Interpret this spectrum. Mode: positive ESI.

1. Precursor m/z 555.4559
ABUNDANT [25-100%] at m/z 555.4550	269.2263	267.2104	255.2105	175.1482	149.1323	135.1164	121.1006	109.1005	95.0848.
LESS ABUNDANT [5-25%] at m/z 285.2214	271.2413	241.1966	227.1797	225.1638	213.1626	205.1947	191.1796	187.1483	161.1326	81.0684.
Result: Best ion formula, uncertain: C40H59O+. Likely class: Prenol lipids. Estimated probability 0.75. Retention 890 s.
Assigned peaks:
- m/z 95.0848 C7H11+
- m/z 109.1005 C8H13+
- m/z 149.1323 C11H17+
- m/z 161.1326 C12H17+
- m/z 175.1482 C13H19+
- m/z 187.1483 C14H19+
- m/z 191.1796 C14H23+
- m/z 205.1947 C15H25+
- m/z 213.1626 C16H21+
- m/z 225.1638 C17H21+
- m/z 227.1797 C17H23+
- m/z 255.2105 C19H27+
- m/z 267.2104 C20H27+
- m/z 269.2263 C20H29+
- m/z 271.2413 C20H31+
- m/z 285.2214 C20H29O+
- m/z 555.4550 C40H59O+ (precursor)

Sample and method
Sample origin: Dictyota pulchella
Acquired on: impact II
Preparation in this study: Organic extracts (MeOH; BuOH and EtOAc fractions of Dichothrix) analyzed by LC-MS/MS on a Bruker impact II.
Title: Sea Urchin Feeding studies
